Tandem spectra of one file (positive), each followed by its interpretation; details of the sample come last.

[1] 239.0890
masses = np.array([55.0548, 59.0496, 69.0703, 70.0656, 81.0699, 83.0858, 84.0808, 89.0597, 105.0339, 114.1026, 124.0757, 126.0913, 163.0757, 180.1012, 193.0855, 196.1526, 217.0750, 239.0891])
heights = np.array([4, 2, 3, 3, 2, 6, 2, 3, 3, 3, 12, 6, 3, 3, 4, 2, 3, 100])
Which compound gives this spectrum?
By mass alone: 89.0597 C4H9O2+, 84.0808 C5H10N+, 83.0858 C6H11+, 81.0699 C6H9+, 70.0656 C4H8N+, 69.0703 C5H9+, 59.0496 C3H7O+, 55.0548 C4H7+. tR 2.3 min.

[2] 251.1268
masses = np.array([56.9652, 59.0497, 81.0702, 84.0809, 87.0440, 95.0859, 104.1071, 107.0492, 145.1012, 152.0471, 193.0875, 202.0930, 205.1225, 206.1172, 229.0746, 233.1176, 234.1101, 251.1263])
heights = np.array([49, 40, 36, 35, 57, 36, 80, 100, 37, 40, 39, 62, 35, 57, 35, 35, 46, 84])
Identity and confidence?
Precursor loses CH2O2 to 205.1225. By mass alone: 145.1012 C11H13+, 104.1071 C5H14NO+, 95.0859 C7H11+, 87.0440 C4H7O2+, 84.0809 C5H10N+, 81.0702 C6H9+, 59.0497 C3H7O+. tR 2.4 min.

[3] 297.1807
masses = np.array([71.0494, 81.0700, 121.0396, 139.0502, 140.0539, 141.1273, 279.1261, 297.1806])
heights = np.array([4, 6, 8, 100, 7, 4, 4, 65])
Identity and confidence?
Tentative composition C15H25N2O4+. This ion alone may not settle the call. tR 2.3 min.
Peaks: m/z 71.0494 C4H7O+ | m/z 81.0700 C6H9+ | m/z 121.0396 C6H5N2O+ loss of C9H20O3 | m/z 139.0502 C6H7N2O2+ loss of C9H18O2 | m/z 141.1273 C9H17O+ loss of C6H8N2O3 | m/z 297.1806 C15H25N2O4+ (precursor)

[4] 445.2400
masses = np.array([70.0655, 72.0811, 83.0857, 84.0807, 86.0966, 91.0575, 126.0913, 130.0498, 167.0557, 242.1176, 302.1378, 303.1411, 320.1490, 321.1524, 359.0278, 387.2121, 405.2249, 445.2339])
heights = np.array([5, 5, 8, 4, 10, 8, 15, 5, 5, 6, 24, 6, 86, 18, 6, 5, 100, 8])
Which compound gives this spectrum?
Tentative composition C18H33N6O7+. This spectrum alone may not be enough to confirm it. tR 2.5 min.
Peaks: m/z 70.0655 C4H8N+ | m/z 72.0811 C4H10N+ | m/z 83.0857 C6H11+ | m/z 84.0807 C5H10N+ | m/z 86.0966 C5H12N+ | m/z 126.0913 C7H12NO+ | m/z 130.0498 C5H8NO3+ | m/z 242.1176 C15H16NO2+

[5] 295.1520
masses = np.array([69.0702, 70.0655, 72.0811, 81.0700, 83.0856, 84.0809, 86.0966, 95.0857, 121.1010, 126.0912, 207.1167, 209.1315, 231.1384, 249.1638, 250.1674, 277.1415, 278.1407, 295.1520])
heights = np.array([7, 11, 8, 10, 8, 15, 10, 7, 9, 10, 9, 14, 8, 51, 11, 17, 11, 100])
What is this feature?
Precursor loses H2O to 277.1415. By mass alone: 121.1010 C9H13+, 95.0857 C7H11+, 86.0966 C5H12N+, 84.0809 C5H10N+, 83.0856 C6H11+, 81.0700 C6H9+, 72.0811 C4H10N+, 70.0655 C4H8N+, 69.0702 C5H9+. Tentative formulas, best first: C12H27N2O2S2+ 0.17. tR 2.4 min.

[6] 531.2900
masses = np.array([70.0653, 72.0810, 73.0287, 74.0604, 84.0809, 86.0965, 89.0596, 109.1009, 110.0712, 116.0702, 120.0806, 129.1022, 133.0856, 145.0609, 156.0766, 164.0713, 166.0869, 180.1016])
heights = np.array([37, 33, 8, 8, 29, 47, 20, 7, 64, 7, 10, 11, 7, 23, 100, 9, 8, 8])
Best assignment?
By mass alone: 120.0806 C8H10N+, 116.0702 C5H10NO2+, 109.1009 C8H13+, 89.0596 C4H9O2+, 86.0965 C5H12N+, 84.0809 C5H10N+, 74.0604 C3H8NO+, 73.0287 C3H5O2+, 72.0810 C4H10N+, 70.0653 C4H8N+. tR 2.5 min.

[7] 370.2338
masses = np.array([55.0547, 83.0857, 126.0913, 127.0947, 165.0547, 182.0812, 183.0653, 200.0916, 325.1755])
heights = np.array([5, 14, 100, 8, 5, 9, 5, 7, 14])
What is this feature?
Tentative composition C18H32N3O5+. This ion alone may not settle the call. tR 2.4 min.
Peaks: m/z 55.0547 C4H7+ | m/z 83.0857 C6H11+ | m/z 126.0913 C7H12NO+ | m/z 165.0547 C9H9O3+ | m/z 182.0812 C9H12NO3+ loss of C9H20N2O2 | m/z 183.0653 C9H11O4+ loss of C9H21N3O | m/z 200.0916 C9H14NO4+ loss of C9H18N2O | m/z 325.1755 C16H25N2O5+ loss of C2H7N

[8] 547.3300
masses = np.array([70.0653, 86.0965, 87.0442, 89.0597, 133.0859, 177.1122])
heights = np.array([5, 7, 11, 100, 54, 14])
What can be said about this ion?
Likely dodecaethylene glycol, OCCOCCOCCOCCOCCOCCOCCOCCOCCOCCOCCOCCO (C24H50O13, [M+H]+). Likely class: Organooxygen compounds. tR 2.5 min.
Structure candidates for C24H50O13 [M+H]+, most likely first: dodecaethylene glycol, OCCOCCOCCOCCOCCOCCOCCOCCOCCOCCOCCOCCO, p=83% | other, p=17%
Peaks: m/z 87.0442 C4H7O2+ | m/z 89.0597 C4H9O2+ (piece *CCOCCO) | m/z 133.0859 C6H13O3+ (piece *CCOCCOCCO) | m/z 177.1122 C8H17O4+ (piece *CCOCCOCCOCCO)

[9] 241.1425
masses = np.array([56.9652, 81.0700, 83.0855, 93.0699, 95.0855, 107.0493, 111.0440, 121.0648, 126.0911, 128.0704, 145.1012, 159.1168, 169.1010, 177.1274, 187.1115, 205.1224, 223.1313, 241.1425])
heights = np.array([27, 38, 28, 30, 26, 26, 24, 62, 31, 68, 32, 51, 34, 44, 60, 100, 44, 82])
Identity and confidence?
Precursor loses H2O to 223.1313, 2 H2O to 205.1224, 3 H2O to 187.1115, CH2O2 + H2O to 177.1274. By mass alone: 95.0855 C7H11+, 93.0699 C7H9+, 83.0855 C6H11+, 81.0700 C6H9+. tR 2.5 min.

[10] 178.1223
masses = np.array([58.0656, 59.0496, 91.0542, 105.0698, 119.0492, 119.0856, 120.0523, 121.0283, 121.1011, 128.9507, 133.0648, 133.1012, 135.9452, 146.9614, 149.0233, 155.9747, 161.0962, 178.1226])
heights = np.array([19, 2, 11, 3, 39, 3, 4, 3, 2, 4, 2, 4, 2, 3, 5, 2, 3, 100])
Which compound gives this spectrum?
[M]+ of C11H16NO; best candidate, uncertain: trimethyl(phenacyl)azanium, C[N+](C)(C)CC(=O)c1ccccc1. tR 2.5 min.
Structure candidates for C11H16NO [M]+, most likely first: trimethyl(phenacyl)azanium, C[N+](C)(C)CC(=O)c1ccccc1, p=60% | other, p=40%
Peaks: m/z 58.0656 C3H8N+ loss of C8H8O | m/z 59.0496 C3H7O+ loss of C8H9N | m/z 91.0542 C7H7+ loss of C4H9NO | m/z 105.0698 C8H9+ loss of C3H7NO | m/z 119.0492 C8H7O+ loss of C3H9N | m/z 119.0856 C9H11+ loss of C2H5NO | m/z 121.1011 C9H13+ loss of C2H3NO | m/z 133.0648 C9H9O+ loss of C2H7N | m/z 133.1012 C10H13+ loss of CH3NO | m/z 161.0962 C11H13O+ loss of NH3 | m/z 178.1226 C11H16NO+ (precursor)

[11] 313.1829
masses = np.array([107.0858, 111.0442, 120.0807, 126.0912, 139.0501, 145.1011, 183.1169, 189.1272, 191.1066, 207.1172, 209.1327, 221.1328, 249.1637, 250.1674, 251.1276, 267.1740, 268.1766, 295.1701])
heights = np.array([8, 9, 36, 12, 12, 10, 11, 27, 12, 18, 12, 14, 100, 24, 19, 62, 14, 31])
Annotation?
By mass alone: 107.0858 C8H11+. tR 2.5 min.

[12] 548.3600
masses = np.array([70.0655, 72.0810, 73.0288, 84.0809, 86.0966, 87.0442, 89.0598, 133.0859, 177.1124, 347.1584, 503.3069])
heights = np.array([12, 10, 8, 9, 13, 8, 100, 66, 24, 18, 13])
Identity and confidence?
Tentative composition C24H54NO12+. tR 2.4 min.
Peaks: m/z 70.0655 C4H8N+ | m/z 72.0810 C4H10N+ | m/z 73.0288 C3H5O2+ | m/z 84.0809 C5H10N+ | m/z 86.0966 C5H12N+ | m/z 87.0442 C4H7O2+ | m/z 89.0598 C4H9O2+ | m/z 133.0859 C6H13O3+ | m/z 177.1124 C8H17O4+ | m/z 503.3069 C22H47O12+ loss of C2H7N

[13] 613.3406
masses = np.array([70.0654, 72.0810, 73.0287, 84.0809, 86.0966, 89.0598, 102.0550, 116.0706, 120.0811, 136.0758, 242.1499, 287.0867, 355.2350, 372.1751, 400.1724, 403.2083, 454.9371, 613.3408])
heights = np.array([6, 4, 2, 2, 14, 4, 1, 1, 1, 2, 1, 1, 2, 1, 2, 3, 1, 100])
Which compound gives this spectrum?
By mass alone: 120.0811 C8H10N+, 116.0706 C5H10NO2+, 102.0550 C4H8NO2+, 89.0598 C4H9O2+, 86.0966 C5H12N+, 84.0809 C5H10N+, 73.0287 C3H5O2+, 72.0810 C4H10N+, 70.0654 C4H8N+. tR 2.5 min.

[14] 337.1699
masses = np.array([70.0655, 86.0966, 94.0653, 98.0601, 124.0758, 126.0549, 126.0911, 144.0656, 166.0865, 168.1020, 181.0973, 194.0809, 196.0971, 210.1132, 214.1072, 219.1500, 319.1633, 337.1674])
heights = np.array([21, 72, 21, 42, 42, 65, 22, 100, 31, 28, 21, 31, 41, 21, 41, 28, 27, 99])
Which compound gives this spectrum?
By mass alone: 144.0656 C6H10NO3+, 94.0653 C6H8N+, 86.0966 C5H12N+, 70.0655 C4H8N+. tR 2.4 min.

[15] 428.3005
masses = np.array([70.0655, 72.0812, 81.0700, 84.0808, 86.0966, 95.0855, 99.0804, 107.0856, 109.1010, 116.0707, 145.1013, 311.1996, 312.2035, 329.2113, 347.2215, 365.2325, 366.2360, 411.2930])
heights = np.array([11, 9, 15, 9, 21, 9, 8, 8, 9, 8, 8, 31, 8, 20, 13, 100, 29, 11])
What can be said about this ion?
Tentative composition C23H42NO6+. tR 2.5 min.
Peaks: m/z 81.0700 C6H9+ | m/z 95.0855 C7H11+ | m/z 99.0804 C6H11O+ | m/z 107.0856 C8H11+ | m/z 109.1010 C8H13+ | m/z 145.1013 C11H13+ | m/z 311.1996 C21H27O2+ loss of C2H15NO4 | m/z 329.2113 C21H29O3+ loss of C2H13NO3 | m/z 347.2215 C21H31O4+ loss of C2H11NO2 | m/z 365.2325 C21H33O5+ loss of C2H9NO

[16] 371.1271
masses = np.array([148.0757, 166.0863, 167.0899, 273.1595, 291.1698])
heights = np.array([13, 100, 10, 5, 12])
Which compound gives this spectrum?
Precursor loses SO3 to 291.1698. Tentative formulas, best first: C16H23N2O6S+ 0.35. tR 2.5 min.

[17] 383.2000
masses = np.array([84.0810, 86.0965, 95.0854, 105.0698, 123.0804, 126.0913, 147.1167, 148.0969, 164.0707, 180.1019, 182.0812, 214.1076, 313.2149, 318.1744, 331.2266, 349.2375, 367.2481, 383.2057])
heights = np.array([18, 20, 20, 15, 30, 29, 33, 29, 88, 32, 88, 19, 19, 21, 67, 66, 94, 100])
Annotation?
By mass alone: 148.0969 C6H14NO3+, 147.1167 C11H15+, 105.0698 C8H9+, 95.0854 C7H11+, 86.0965 C5H12N+, 84.0810 C5H10N+. tR 2.3 min.

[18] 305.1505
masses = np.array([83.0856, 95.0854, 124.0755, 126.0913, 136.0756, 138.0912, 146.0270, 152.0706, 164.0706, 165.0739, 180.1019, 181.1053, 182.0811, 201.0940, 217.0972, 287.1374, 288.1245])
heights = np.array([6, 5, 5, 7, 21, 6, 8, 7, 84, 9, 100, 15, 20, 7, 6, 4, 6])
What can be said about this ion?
Tentative composition C16H21N2O4+. tR 2.4 min.
Peaks: m/z 83.0856 C6H11+ | m/z 95.0854 C7H11+ | m/z 124.0755 C7H10NO+ loss of C9H11NO3 | m/z 126.0913 C7H12NO+ loss of C9H9NO3 | m/z 136.0756 C8H10NO+ loss of C8H11NO3 | m/z 138.0912 C8H12NO+ loss of C8H9NO3 | m/z 152.0706 C8H10NO2+ loss of C8H11NO2 | m/z 164.0706 C9H10NO2+ loss of C7H11NO2 | m/z 180.1019 C10H14NO2+ loss of C6H7NO2 | m/z 182.0811 C9H12NO3+ loss of C7H9NO | m/z 217.0972 C12H13N2O2+ loss of C4H8O2 | m/z 287.1374 C16H19N2O3+ loss of H2O | m/z 288.1245 C16H18NO4+ loss of NH3

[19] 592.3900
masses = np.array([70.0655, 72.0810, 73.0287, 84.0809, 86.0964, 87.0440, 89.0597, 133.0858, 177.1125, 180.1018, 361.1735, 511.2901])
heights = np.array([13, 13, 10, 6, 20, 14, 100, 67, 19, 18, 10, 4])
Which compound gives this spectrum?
Likely formula C26H54O13 ([M+NH4]+, ion C26H58NO13+). Likely class: Organooxygen compounds. tR 2.5 min.
Structure candidates for C26H54O13 [M+NH4]+, most likely first: CCOCCOCCOCCOCCOCCOCCOCCOCCOCCOCCOCCOCCO, p=16% | OCCOCCOCCOCCOCCOCCCCOCCOCCOCCOCCOCCOCCO, p=9% | other, p=75%
Peaks: m/z 73.0287 C3H5O2+ | m/z 87.0440 C4H7O2+ | m/z 89.0597 C4H9O2+ | m/z 133.0858 C6H13O3+ | m/z 177.1125 C8H17O4+ | m/z 180.1018 C10H14NO2+

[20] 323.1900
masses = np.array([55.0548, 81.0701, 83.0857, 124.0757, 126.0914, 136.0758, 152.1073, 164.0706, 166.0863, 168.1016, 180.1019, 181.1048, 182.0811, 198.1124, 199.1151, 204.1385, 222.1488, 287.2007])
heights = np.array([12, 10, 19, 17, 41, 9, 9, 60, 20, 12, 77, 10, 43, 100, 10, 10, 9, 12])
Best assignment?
By mass alone: 83.0857 C6H11+, 81.0701 C6H9+, 55.0548 C4H7+. tR 2.5 min.

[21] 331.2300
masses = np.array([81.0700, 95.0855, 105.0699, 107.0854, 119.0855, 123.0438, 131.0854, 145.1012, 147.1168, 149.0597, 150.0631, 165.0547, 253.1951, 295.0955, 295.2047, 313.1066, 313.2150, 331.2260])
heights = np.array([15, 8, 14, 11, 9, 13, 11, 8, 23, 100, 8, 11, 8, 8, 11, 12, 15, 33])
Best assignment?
By mass alone: 131.0854 C10H11+, 119.0855 C9H11+, 107.0854 C8H11+, 105.0699 C8H9+, 95.0855 C7H11+, 81.0700 C6H9+. Tentative formulas, best first: C18H35O3S+ 0.09. tR 2.5 min.

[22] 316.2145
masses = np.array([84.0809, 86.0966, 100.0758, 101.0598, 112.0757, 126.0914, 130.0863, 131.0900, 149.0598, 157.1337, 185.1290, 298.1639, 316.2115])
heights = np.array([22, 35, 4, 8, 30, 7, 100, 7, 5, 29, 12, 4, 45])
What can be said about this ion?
By mass alone: 86.0966 C5H12N+, 84.0809 C5H10N+. tR 2.3 min.

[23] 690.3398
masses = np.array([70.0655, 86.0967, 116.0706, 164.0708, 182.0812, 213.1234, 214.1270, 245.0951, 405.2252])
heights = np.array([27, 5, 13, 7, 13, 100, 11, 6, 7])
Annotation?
Likely formula C30H51N5O11S ([M+H]+, ion C30H52N5O11S+). tR 2.4 min.
Structure candidates for C30H51N5O11S [M+H]+, most likely first: CSCCC(NCC(=O)C(O)C(O)C(O)CO)C(=O)NC(C)C(=O)NC(CC(C)C)C(=O)N1CCCC1C(=O)N1CCCC1C(=O)O (in silico), p=20% | other, p=80%
Peaks: m/z 70.0655 C4H8N+ | m/z 86.0967 C5H12N+ | m/z 116.0706 C5H10NO2+ | m/z 164.0708 C9H10NO2+ | m/z 182.0812 C9H12NO3+ | m/z 213.1234 C10H17N2O3+

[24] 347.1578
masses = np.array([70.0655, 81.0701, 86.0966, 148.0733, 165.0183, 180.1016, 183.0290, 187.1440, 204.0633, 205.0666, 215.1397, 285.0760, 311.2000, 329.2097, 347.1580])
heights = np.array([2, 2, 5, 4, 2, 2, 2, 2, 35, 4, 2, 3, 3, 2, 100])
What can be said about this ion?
By mass alone: 86.0966 C5H12N+, 70.0655 C4H8N+. tR 2.4 min.

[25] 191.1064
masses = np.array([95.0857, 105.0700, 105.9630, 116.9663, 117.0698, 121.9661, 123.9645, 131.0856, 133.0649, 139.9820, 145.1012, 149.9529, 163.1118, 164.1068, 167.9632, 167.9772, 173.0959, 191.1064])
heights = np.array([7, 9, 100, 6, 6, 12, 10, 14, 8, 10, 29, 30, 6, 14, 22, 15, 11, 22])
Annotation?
Likely formula C12H14O2 ([M+H]+, ion C12H15O2+). Much of the strong signal is not assigned to this ion. tR 2.5 min.

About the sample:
Species: Rattus norvegicus
Instrument: Q Exactive
Material: feces
Title: ONR RatStudy
